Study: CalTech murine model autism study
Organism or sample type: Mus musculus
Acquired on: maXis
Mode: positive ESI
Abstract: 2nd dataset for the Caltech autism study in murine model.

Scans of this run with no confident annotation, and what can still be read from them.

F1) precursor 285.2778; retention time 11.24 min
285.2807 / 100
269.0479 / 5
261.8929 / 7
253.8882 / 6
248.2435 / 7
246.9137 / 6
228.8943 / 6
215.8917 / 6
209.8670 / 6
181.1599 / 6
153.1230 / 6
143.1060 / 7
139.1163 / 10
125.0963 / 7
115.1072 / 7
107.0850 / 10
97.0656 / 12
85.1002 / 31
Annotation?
Fragments with one fitting formula: 143.1060 C8H15O2+, 85.1002 C6H13+. No confident formula. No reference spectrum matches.

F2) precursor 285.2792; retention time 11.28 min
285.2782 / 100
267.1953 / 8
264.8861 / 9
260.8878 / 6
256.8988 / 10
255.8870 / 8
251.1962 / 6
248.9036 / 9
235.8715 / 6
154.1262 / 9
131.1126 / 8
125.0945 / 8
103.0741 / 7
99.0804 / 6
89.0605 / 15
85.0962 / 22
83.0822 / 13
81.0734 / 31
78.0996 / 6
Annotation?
The ion is C18H37O2+. This scan alone may not settle the call.

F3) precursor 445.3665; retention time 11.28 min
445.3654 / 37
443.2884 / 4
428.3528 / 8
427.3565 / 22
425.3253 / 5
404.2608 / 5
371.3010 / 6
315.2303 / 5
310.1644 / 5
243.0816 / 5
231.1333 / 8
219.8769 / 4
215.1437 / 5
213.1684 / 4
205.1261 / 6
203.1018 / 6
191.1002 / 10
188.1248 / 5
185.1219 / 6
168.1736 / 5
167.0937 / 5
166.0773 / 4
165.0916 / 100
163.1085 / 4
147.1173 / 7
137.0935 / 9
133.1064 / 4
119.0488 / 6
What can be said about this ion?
Ion C29H49O3+, likely [M+H]+ of C29H48O3; structure open.

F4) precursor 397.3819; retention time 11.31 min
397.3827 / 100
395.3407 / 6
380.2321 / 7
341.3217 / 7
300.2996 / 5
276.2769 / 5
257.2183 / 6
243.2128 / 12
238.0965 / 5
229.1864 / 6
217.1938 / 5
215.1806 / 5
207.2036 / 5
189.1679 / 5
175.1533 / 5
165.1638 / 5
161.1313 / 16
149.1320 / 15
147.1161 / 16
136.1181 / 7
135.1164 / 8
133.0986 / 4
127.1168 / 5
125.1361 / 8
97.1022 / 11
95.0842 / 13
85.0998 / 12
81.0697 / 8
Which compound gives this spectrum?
The ion is C29H49+.

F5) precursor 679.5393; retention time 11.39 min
679.5424 / 38 <precursor>
677.5455 / 4
677.4920 / 4
677.4136 / 9
676.5443 / 5
556.2872 / 4
553.5446 / 4
540.5267 / 10
539.5233 / 47
538.5189 / 100
538.4470 / 3
537.4970 / 4
536.4951 / 7
522.5140 / 5
521.5084 / 4
520.5150 / 6
327.3134 / 3
326.3061 / 8
312.2882 / 5 <C19H38NO2+>
294.2829 / 4
252.2689 / 5
241.2711 / 4
240.2680 / 4 <C16H34N+>
206.0878 / 4
197.1141 / 3
183.0014 / 3
135.1149 / 4
123.1155 / 4
Annotation?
A weak lead: PE-Cer 34:0;O3, C36H75N2O7P, [M+H]+.

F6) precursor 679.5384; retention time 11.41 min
679.5386 / 19 <precursor>
677.4750 / 4
677.4102 / 12
676.5378 / 4
663.4433 / 4
607.4924 / 3
607.3787 / 4
540.5359 / 8
539.5252 / 47
539.4531 / 7 <C28H64N2O5P+>
538.5185 / 100 <C34H68NO3+>
538.4437 / 5
521.5197 / 9
520.5463 / 4
520.5005 / 6
391.2872 / 3
362.2285 / 4
344.0774 / 3
312.2837 / 6
309.2900 / 4
308.2912 / 8
294.2786 / 4
270.2767 / 5 <C17H36NO+>
255.2532 / 4
254.1444 / 4
252.2788 / 4
222.2658 / 4
86.0970 / 4
What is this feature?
A weak lead: PE-Cer 34:0;O3, C36H75N2O7P, [M+H]+. This scan alone may not settle the call.

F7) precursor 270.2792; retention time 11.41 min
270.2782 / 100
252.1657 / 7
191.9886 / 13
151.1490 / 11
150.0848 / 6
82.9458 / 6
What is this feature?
Ion formula probably C17H36NO+. This scan alone may not settle the call.

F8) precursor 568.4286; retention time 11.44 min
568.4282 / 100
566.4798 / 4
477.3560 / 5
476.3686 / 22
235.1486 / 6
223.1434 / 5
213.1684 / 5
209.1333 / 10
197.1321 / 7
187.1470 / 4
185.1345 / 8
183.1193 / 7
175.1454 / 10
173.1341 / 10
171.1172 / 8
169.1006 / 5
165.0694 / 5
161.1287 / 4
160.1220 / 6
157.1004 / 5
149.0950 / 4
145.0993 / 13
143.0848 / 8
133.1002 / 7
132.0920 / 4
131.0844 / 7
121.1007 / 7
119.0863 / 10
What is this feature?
Fragments with one fitting formula: 169.1006 C13H13+, 165.0694 C13H9+, 157.1004 C12H13+, 149.0950 C10H13O+, 143.0848 C11H11+, 133.1002 C10H13+, 131.0844 C10H11+, 121.1007 C9H13+. No confident formula. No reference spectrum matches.

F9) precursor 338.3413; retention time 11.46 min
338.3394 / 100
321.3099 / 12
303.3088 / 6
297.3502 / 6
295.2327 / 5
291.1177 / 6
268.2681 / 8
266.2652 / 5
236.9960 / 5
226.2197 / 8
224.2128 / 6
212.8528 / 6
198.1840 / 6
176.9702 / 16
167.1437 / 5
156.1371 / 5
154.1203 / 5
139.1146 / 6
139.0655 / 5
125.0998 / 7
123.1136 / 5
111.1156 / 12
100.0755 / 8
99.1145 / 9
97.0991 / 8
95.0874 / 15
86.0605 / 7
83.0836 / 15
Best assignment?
Ion formula probably C22H44NO+.

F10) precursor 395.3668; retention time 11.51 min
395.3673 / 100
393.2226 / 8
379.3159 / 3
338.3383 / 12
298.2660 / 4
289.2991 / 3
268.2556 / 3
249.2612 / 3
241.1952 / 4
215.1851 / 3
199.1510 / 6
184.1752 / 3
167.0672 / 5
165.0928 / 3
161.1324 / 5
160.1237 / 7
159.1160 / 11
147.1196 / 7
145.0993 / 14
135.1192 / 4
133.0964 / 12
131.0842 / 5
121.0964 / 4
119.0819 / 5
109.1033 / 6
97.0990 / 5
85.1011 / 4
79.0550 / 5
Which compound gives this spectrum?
Ion formula probably C29H47+.

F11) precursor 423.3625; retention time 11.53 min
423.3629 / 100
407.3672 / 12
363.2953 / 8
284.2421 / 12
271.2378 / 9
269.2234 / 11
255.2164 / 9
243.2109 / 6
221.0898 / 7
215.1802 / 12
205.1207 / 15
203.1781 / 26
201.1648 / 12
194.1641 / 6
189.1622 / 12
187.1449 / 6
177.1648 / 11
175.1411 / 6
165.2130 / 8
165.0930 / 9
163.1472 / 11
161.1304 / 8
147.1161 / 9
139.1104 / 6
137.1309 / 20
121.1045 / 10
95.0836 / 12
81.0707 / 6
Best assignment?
Fragments with one fitting formula: 163.1472 C12H19+, 147.1161 C11H15+. No confident formula. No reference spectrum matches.

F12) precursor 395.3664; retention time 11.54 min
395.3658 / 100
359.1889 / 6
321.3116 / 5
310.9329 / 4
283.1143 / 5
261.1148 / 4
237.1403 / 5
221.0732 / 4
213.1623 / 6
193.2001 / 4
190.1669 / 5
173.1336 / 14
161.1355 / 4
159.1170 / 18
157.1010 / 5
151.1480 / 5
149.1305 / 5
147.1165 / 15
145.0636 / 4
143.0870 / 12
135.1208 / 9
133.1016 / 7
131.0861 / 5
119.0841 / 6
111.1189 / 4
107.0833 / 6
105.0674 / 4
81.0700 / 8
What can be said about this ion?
Ion formula probably C29H47+.

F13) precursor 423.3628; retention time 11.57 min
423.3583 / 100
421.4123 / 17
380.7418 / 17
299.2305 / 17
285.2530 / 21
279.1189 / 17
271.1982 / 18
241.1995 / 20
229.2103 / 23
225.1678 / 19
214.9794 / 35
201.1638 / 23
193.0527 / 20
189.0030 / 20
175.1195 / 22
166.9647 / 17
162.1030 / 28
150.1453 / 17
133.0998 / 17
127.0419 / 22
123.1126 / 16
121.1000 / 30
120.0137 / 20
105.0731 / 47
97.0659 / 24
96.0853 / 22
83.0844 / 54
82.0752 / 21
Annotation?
Ion formula probably C30H47O+. This scan alone may not settle the call. Some main peaks are unassigned, so the spectrum may be mixed.

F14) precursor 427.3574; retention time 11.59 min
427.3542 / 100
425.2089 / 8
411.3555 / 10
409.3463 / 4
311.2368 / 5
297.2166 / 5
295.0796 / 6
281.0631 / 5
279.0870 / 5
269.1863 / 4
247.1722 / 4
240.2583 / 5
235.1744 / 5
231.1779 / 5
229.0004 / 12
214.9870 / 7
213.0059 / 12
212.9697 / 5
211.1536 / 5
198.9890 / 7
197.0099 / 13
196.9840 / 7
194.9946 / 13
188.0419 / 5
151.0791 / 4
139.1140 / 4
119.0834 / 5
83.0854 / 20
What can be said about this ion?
Ion formula probably C29H47O2+. This scan alone may not settle the call.

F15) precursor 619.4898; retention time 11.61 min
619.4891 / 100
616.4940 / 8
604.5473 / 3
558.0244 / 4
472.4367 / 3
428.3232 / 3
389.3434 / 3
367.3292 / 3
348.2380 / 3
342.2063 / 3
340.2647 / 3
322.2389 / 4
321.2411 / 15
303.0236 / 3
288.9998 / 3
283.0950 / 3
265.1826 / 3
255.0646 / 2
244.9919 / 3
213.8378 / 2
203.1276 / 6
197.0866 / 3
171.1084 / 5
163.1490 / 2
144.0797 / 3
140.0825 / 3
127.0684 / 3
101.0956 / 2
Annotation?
Ion formula probably C36H68NaO6+. This scan alone may not settle the call.

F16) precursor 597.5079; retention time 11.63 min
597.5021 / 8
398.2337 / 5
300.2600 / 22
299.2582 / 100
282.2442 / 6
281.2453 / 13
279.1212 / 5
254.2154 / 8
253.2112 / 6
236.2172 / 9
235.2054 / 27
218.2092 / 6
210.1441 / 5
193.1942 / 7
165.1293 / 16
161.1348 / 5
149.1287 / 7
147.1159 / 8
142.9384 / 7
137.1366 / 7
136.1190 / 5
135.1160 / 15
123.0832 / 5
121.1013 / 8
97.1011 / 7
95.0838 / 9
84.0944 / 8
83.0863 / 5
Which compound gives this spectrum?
Ion formula probably C36H69O6+. Another ion of the same compound would help confirm this.

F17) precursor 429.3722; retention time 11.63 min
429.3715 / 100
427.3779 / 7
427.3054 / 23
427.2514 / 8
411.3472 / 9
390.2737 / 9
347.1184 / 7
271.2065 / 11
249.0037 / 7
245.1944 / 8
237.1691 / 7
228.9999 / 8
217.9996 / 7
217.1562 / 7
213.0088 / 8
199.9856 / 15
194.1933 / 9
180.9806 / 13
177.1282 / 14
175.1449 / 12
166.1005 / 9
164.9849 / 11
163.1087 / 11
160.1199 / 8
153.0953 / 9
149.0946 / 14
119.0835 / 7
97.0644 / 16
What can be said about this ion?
The ion is C29H49O2+. This scan alone may not settle the call.

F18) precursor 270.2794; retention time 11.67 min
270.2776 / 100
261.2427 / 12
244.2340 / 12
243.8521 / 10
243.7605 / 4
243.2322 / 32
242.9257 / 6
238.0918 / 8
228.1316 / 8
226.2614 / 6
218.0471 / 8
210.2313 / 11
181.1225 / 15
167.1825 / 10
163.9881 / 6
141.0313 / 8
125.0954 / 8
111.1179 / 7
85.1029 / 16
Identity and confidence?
Ion formula probably C17H36NO+. This scan alone may not settle the call.

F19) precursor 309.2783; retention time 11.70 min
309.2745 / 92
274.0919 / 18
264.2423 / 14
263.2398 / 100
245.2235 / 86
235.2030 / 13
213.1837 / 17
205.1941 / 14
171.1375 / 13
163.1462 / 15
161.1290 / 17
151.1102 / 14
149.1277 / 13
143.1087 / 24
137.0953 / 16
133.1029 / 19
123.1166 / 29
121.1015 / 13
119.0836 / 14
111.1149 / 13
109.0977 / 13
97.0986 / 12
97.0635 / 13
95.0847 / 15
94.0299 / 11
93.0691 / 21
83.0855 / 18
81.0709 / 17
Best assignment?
Fragments with one fitting formula: 171.1375 C10H19O2+, 137.0953 C9H13O+, 123.1166 C9H15+, 95.0847 C7H11+, 93.0691 C7H9+, 83.0855 C6H11+. No confident formula. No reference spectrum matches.
